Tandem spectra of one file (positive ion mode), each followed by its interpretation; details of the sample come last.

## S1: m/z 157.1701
80.9482 16.0; 84.0812 2.9; 93.0701 1.6; 96.9219 8.4; 97.0286 2.1; 97.0646 1.8; 98.9192 11.2; 106.9917 1.8; 115.9571 2.3; 124.9375 2.2; 125.0025 1.9; 133.9678 6.8; 140.1434 74.6 = C9H18N+ (loss of NH3); 151.9790 3.4; 157.1701 100.0 = precursor
Which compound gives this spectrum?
C9H21N2+; most likely C9H20N2 as [M+H]+. No structure assigned. (p = 0.85). tR 0.6 min.

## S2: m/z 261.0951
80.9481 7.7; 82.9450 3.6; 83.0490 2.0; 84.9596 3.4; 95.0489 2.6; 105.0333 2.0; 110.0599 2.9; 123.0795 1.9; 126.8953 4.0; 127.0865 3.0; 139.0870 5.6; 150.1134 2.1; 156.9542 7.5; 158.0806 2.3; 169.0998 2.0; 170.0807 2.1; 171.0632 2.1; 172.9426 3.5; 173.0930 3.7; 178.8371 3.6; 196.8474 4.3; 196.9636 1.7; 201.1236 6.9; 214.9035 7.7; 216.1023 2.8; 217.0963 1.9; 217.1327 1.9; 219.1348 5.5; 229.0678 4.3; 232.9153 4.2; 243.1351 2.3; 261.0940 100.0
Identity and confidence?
Mass differences fit CH4O to 229.0678. Small ions: 139.0870 C7H11N2O+, 127.0865 C6H11N2O+, 110.0599 C6H8NO+, 95.0489 C6H7O+, 83.0490 C5H7O+. tR 0.7 min.

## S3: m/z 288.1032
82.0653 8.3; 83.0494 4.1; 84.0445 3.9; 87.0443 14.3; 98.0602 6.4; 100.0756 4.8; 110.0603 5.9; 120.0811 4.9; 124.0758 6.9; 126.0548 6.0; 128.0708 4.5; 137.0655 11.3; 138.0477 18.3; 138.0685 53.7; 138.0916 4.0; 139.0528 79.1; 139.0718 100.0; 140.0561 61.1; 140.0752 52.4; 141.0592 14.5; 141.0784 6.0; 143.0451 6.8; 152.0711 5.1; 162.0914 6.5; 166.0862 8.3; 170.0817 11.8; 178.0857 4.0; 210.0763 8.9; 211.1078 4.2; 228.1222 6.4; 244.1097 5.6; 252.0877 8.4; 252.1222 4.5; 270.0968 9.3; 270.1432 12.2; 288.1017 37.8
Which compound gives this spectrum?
Small ions: 170.0817 C8H12NO3+, 152.0711 C8H10NO2+, 143.0451 C5H7N2O3+, 126.0548 C6H8NO2+, 124.0758 C7H10NO+, 110.0603 C6H8NO+, 98.0602 C5H8NO+, 87.0443 C4H7O2+, 82.0653 C5H8N+. tR 1.0 min.

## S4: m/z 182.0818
87.0441 0.5 = C4H7O2+ (loss of C5H5NO); 103.0390 1.2 = C4H7O3+ (loss of C5H5N); 122.0602 1.0 = C7H8NO+ (loss of C2H4O2); 123.0440 0.7 = C7H7O2+ (loss of C2H5NO); 132.0446 0.6 = C8H6NO+ (loss of CH6O2); 136.0759 4.2 = C8H10NO+ (loss of CH2O2); 137.0887 1.4; 140.0709 0.5 = C7H10NO2+ (loss of C2H2O); 150.0550 0.5 = C8H8NO2+ (loss of CH4O); 153.0836 2.2; 154.0500 1.5 = C7H8NO3+ (loss of C2H4); 154.0695 0.7; 154.0865 2.0 = C8H12NO2+ (loss of CO); 164.0463 0.5; 164.0706 9.4 = C9H10NO2+ (loss of H2O); 164.0914 0.7; 164.1066 3.1; 167.0512 1.0; 182.0818 100.0 = precursor
Which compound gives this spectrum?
Tentative composition C9H12NO3+. This scan alone may not settle the call. (p = 0.64). tR 1.0 min.
Structure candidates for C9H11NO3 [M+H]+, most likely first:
  Tyrosine, NC(Cc1ccc(O)cc1)C(=O)O, p=0.43
  something else, p=0.57

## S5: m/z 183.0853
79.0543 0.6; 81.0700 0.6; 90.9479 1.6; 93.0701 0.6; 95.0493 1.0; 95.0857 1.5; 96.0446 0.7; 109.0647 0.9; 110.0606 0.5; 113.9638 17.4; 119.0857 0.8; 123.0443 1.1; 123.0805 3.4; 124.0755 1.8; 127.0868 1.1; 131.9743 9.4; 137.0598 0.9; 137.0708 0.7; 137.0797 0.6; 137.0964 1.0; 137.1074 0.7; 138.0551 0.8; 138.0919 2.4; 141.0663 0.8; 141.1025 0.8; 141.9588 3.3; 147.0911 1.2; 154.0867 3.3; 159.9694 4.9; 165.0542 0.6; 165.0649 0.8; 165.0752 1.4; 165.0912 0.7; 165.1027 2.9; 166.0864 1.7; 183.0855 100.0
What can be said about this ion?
Small ions: 137.0964 C9H13O+, 95.0857 C7H11+, 95.0493 C6H7O+. tR 1.0 min.

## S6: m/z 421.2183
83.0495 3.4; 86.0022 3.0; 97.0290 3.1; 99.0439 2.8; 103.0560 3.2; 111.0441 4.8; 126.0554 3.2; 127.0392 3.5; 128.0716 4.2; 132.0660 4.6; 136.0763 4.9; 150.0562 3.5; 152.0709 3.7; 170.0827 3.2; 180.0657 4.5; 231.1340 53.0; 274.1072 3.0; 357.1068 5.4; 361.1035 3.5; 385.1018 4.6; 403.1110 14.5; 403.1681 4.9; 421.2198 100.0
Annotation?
Small ions: 152.0709 C8H10NO2+, 132.0660 C5H10NO3+, 127.0392 C6H7O3+, 126.0554 C6H8NO2+, 111.0441 C6H7O2+, 99.0439 C5H7O2+, 83.0495 C5H7O+. Formula candidates: C18H33N2O9+ (score 0.19, explains 49%). tR 1.1 min.

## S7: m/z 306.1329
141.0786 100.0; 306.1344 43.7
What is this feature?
Formula candidates: C16H20NO5+ (score 0.21, explains 63%). tR 1.7 min.

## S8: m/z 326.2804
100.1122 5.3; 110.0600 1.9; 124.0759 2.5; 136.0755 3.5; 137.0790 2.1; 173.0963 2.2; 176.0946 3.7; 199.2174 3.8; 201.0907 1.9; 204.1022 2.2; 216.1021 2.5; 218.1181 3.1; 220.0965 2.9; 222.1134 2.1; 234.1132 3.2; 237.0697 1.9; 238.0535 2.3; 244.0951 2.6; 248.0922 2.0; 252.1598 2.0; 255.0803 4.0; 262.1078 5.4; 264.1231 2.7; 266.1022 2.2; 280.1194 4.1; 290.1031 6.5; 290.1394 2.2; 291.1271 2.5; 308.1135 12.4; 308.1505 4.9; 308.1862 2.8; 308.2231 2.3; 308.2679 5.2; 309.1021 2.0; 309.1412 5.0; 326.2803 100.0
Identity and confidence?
Small ions: 124.0759 C7H10NO+, 110.0600 C6H8NO+, 100.1122 C6H14N+. tR 3.1 min.

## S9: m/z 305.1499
93.0698 1.3; 95.0492 2.5 = C6H7O+; 99.0443 1.4 = C5H7O2+; 105.0699 1.3; 107.0858 1.3; 109.0650 1.8 = C7H9O+; 131.0859 1.3; 137.0598 1.3; 147.0803 1.4 = C10H11O+; 157.1012 1.8 = C12H13+; 159.0805 1.3; 171.0803 1.6 = C12H11O+; 171.1169 1.6 = C13H15+; 173.0956 1.4; 185.0956 1.4; 187.1118 1.5 = C13H15O+; 189.1026 2.0 = C11H13N2O+; 199.1118 1.4 = C14H15O+; 213.0913 1.7 = C14H13O2+ (loss of C2H8N2O2); 215.1195 1.5; 244.0953 1.3; 245.1002 1.9; 245.1285 14.1 = C14H17N2O2+ (loss of C2H4O2); 255.1118 2.8; 259.0998 3.1; 259.1519 2.9; 261.1227 1.3; 261.1599 1.8 = C15H21N2O2+ (loss of CO2); 270.1062 2.0; 273.0915 1.4; 273.1234 35.4 = C15H17N2O3+ (loss of CH4O); 276.9838 1.6; 287.0654 3.2; 287.1021 7.6; 287.1396 9.6 = C16H19N2O3+ (loss of H2O); 305.1512 100.0 = precursor
Which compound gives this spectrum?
C16H21N2O4+; most likely C16H20N2O4 as [M+H]+. No structure assigned. (p = 0.86). tR 3.4 min.
Structure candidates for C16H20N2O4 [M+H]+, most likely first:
  Tomaymycin, CC=C1CC2C(OC)Nc3cc(O)c(OC)cc3C(=O)N2C1, p=0.42
  something else, p=0.58

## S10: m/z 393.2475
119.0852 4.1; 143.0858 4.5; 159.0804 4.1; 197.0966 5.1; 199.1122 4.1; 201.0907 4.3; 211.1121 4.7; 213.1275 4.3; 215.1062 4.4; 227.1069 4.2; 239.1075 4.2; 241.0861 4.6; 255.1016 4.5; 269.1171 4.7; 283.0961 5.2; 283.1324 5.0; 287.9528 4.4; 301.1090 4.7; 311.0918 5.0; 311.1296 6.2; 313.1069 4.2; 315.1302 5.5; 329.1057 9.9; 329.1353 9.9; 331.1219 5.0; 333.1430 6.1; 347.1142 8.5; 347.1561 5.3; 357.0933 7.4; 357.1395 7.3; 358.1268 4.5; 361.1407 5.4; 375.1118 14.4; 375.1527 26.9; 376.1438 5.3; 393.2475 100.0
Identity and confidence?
Composition C18H34N4NaO4+; not identified further. This ion alone may not settle the call. tR 3.5 min.

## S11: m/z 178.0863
79.0543 3.4; 88.0218 2.4; 91.0543 7.8 = C7H7+ (loss of C3H5NO2); 105.0697 4.2 = C8H9+ (loss of C2H3NO2); 107.0854 4.9 = C8H11+ (loss of C2HNO2); 117.0699 3.1; 118.0647 2.8; 119.0493 14.7 = C8H7O+ (loss of C2H5NO); 122.0962 4.3 = C8H12N+ (loss of C2O2); 136.0755 2.6; 146.0596 2.6; 150.0914 100.0 = C9H12NO+ (loss of CO); 160.0389 5.8; 160.0757 9.3 = C10H10NO+ (loss of H2O); 160.1134 3.1; 178.0862 90.3 = precursor
Which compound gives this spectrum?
Composition C10H12NO2+; not identified further. This scan alone may not settle the call. (p = 0.98). tR 3.6 min.

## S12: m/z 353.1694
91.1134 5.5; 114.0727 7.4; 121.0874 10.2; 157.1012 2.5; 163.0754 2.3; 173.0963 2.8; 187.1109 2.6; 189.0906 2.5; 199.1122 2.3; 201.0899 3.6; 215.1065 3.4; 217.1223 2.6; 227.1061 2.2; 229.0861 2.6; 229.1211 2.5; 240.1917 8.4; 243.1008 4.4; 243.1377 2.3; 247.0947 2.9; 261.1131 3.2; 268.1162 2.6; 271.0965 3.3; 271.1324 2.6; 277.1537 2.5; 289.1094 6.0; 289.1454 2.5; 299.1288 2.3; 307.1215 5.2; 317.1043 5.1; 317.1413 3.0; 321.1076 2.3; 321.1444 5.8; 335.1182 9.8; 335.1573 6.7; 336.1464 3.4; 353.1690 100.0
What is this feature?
Composition C15H26N2NaO6+; not identified further. This ion alone may not settle the call. tR 3.6 min.

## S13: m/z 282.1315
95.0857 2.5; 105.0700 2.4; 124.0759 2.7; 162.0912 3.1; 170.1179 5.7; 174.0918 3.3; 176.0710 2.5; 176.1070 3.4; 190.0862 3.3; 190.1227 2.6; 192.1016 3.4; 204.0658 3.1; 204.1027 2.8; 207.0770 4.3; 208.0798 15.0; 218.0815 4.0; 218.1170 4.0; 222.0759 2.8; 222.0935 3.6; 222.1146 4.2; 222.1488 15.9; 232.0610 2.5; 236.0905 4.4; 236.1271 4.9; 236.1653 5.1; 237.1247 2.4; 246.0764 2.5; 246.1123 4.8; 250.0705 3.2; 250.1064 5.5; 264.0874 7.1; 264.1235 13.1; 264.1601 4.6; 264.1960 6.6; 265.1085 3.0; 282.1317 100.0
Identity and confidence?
Composition C12H21NNaO5+; not identified further. This ion alone may not settle the call. tR 3.8 min.

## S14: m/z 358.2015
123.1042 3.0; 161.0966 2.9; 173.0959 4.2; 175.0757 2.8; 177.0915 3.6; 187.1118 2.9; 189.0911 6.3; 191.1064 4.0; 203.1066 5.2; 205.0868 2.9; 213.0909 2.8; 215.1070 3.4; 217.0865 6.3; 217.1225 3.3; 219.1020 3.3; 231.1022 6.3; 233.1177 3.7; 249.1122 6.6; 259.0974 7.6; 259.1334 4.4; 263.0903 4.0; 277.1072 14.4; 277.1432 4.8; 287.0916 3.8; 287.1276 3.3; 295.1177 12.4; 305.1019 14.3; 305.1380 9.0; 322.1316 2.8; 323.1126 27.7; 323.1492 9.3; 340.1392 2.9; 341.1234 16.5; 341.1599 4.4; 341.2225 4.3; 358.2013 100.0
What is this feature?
No confident match or formula. tR 3.9 min.

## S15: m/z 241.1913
83.0493 4.9 = C5H7O+; 93.0700 7.4 = C7H9+; 95.0493 5.5 = C6H7O+; 97.0648 5.9 = C6H9O+; 97.1012 8.9 = C7H13+; 99.0442 5.2 = C5H7O2+; 107.0856 11.3 = C8H11+; 109.0650 8.4 = C7H9O+; 111.0443 5.3 = C6H7O2+; 114.1278 100.0 = C7H16N+; 119.0856 10.0 = C9H11+; 121.0648 8.5 = C8H9O+; 121.1013 10.0 = C9H13+; 123.0804 13.6; 133.1011 6.5 = C10H13+; 135.0804 14.4; 137.0963 9.3 = C9H13O+; 139.0751 7.1 = C8H11O2+; 149.0600 5.5; 149.0962 10.6 = C10H13O+ (loss of C3H12N2O); 153.0908 8.0 = C9H13O2+ (loss of C4H12N2); 159.1167 7.3 = C12H15+ (loss of CH10N2O2); 163.0754 15.9; 163.1120 8.4 = C11H15O+ (loss of C2H10N2O); 165.0911 5.6; 167.0701 6.2; 177.0911 18.4; 177.1274 7.8 = C12H17O+ (loss of CH8N2O); 181.0859 12.4; 195.1013 18.4; 205.0857 10.9; 205.1223 21.0; 223.0966 17.9; 223.1320 9.6; 223.1808 39.0 = C13H23N2O+ (loss of H2O); 241.1911 70.8 = precursor
Best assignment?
Composition C13H25N2O2+; not identified further. This scan alone may not settle the call. (p = 0.95). tR 4.0 min.
Structure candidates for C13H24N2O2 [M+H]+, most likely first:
  O=C1CCCCC(=O)NCCCCCCCN1 (in silico), p=0.11
  something else, p=0.89

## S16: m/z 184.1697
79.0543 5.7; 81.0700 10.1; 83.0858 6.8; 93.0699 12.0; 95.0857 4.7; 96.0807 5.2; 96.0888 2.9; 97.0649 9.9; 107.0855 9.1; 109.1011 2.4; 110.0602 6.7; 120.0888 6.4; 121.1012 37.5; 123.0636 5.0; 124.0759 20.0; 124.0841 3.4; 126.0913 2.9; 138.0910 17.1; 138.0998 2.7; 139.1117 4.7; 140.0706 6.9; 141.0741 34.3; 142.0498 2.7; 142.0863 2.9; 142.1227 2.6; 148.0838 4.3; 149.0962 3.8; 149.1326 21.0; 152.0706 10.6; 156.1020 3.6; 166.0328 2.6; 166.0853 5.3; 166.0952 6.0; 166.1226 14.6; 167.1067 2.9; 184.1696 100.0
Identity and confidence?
Composition C11H22NO+; not identified further. tR 4.2 min.

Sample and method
Source given for the study: environmental samples
MS platform: Q Exactive
Preparation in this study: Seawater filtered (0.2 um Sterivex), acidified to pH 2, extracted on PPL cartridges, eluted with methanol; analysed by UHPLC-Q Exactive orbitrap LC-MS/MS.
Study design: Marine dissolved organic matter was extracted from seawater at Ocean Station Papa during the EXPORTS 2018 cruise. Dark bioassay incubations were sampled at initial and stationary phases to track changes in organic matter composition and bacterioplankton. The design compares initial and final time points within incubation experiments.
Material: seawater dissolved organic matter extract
Setting: dark incubation experiment
Extract: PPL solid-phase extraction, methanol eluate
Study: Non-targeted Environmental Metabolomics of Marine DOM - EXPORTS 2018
